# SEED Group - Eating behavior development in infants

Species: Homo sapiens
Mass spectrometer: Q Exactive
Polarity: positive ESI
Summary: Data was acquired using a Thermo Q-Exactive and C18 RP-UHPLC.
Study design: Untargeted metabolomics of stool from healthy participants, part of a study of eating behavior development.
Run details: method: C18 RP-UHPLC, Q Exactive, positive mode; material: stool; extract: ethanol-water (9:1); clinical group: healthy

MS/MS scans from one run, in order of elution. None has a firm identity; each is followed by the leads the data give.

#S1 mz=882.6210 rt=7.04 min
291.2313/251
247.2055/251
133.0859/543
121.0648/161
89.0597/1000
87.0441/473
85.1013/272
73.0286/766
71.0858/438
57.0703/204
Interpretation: Small ions: 121.0648 C8H9O+, 89.0597 C4H9O2+, 87.0441 C4H7O2+, 85.1013 C6H13+, 73.0286 C3H5O2+, 71.0858 C5H11+, 57.0703 C4H9+.

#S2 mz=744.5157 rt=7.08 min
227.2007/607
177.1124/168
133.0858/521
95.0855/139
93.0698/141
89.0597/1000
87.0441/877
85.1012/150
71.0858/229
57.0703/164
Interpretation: Formula candidates: C40H75NO9P+ 0.66. The first would be C40H74NO9P as [M+H]+. If C40H75NO9P+: assigned ions: 227.2007 C14H27O2+, 95.0855 C7H11+, 93.0698 C7H9+, 87.0441 C4H7O2+, 85.1012 C6H13+, 71.0858 C5H11+, 57.0703 C4H9+.

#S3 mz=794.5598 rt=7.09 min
291.2313/260 (C19H31O2+)
247.2054/259 (C17H27O+)
133.0858/528
121.0647/182 (C8H9O+)
89.0597/953 (C4H9O2+)
87.0441/458 (C4H7O2+)
85.1012/299 (C6H13+)
73.0286/1000 (C3H5O2+)
71.0858/522 (C5H11+)
57.0703/257 (C4H9+)
Interpretation: Best ion formula, uncertain: C41H80NO13+. Estimated probability 0.55.
